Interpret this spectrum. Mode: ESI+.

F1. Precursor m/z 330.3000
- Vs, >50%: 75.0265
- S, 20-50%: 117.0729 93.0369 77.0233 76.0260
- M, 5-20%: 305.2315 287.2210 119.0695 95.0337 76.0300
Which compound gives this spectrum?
Tentative composition C19H40NO3+. Much of the strong signal is not assigned to this ion. Elutes at 687 s.

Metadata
The study covers: Bacteria, Fungi
Acquired on: Q Exactive Plus
This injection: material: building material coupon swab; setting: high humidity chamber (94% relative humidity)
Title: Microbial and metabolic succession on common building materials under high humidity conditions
